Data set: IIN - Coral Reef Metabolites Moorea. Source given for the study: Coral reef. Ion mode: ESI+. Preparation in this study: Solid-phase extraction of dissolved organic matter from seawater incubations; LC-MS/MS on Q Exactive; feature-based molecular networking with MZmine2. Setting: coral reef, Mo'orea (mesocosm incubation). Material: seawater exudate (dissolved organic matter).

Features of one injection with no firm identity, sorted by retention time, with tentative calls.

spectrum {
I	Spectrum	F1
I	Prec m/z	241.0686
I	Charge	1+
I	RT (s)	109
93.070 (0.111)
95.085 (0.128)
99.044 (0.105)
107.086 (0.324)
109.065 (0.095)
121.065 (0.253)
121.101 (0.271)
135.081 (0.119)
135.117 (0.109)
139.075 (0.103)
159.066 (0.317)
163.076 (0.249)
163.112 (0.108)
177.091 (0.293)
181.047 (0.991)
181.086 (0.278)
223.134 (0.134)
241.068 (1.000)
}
Tentatively triacetin, CC(=O)OCC(COC(C)=O)OC(C)=O or a related isomer (C9H14O6, [M+Na]+). (p = 0.55).
Peak assignments: 93.070 C7H9+ loss of C2H5NaO6 | 95.085 C7H11+ loss of C2H3NaO6 | 99.044 C5H7O2+ loss of C4H7NaO4 | 109.065 C7H9O+ loss of C2H5NaO5 | 121.065 C8H9O+ loss of CH5NaO5 | 139.075 C8H11O2+ loss of CH3NaO4 | 159.066 C7H11O4+ loss of C2H3NaO2 | 181.047 C7H10NaO4+ loss of C2H4O2 | 241.068 precursor

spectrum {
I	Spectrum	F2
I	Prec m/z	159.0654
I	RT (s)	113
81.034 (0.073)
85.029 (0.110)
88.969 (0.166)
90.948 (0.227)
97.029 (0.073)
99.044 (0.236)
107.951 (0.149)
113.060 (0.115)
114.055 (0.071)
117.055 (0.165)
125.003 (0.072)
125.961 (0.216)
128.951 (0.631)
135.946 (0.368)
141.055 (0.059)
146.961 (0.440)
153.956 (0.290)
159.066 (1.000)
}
Likely inorganic or metal-containing ion. (p = 0.80)

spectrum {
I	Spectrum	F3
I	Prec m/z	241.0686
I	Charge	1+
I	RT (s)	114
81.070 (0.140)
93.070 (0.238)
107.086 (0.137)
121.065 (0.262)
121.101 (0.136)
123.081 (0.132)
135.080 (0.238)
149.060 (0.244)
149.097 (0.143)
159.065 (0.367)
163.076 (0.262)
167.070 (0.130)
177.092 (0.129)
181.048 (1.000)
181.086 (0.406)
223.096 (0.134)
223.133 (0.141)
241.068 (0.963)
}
Tentatively triacetin, CC(=O)OCC(COC(C)=O)OC(C)=O or a related isomer (C9H14O6, [M+Na]+). (p = 0.61).
Peak assignments: 81.070 C6H9+ loss of C3H5NaO6 | 93.070 C7H9+ loss of C2H5NaO6 | 121.065 C8H9O+ loss of CH5NaO5 | 123.081 C8H11O+ loss of CH3NaO5 | 149.060 C9H9O2+ loss of H5NaO4 | 159.065 C7H11O4+ loss of C2H3NaO2 | 167.070 C9H11O3+ loss of H3NaO3 | 181.048 C7H10NaO4+ loss of C2H4O2 | 241.068 precursor
